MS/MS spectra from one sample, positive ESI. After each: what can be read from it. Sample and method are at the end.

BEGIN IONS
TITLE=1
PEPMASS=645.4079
129.1078 12
137.1344 12
165.0932 158
166.0956 62
167.0961 27
181.0100 21
188.0689 11
197.1399 12
199.0263 150
200.0286 13
201.0332 13
321.2487 55
430.3849 14
467.3584 11
468.3948 11
469.3737 999 C28H55KNaO+
470.3756 333
471.3741 41
627.3873 11
627.4267 12
645.4064 129 C34H63KNaO7+ (precursor)
END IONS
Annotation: Ion formula probably C34H63KNaO7+. Another ion of the same compound would help confirm this. Confidence 0.58. RT 7.5 min.

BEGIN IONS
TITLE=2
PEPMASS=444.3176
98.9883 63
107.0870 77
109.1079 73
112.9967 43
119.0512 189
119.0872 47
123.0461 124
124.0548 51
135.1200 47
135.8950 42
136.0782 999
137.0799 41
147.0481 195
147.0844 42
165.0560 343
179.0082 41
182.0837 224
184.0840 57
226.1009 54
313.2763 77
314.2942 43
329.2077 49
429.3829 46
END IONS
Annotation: Ion formula probably C24H43N3NaO3+. Another ion of the same compound would help confirm this. Much of the strong signal is not assigned to this ion. RT 7.5 min.

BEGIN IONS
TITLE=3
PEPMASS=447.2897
81.0616 30
85.0256 33
98.9851 611 H4O4P+
127.0133 38
149.1350 32
155.0107 999 C3H8O5P+
156.0180 65
163.1520 27
183.0423 582
185.0468 30
232.0819 26
END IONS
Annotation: A weak lead: LPA 20:1, C23H45O7P, [M+H-H2O]+. This scan alone may not settle the call. Confidence 0.62. RT 7.8 min.

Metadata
Organism: Mus musculus
Instrument: maXis
Study design: Antibiotic-treated mice were gavaged with individual bile acids (glycocholic, taurocholic, tyrosocholic, or a phenylalanocholic/leucocholic/tyrosocholic mix) or vehicle. Tissues and blood from many body sites were profiled by LC-MS to map bile acid distribution.
Preparation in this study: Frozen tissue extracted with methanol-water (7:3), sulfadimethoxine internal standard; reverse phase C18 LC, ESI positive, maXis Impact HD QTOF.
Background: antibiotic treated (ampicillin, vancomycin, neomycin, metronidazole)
Health: healthy
Extract: methanol-water (7:3)
Method: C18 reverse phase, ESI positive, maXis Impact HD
Material: jejunum
Treatment: gavage of Tyrosocholic acid
Study: Antibiotic Mice All Tissue
Accession: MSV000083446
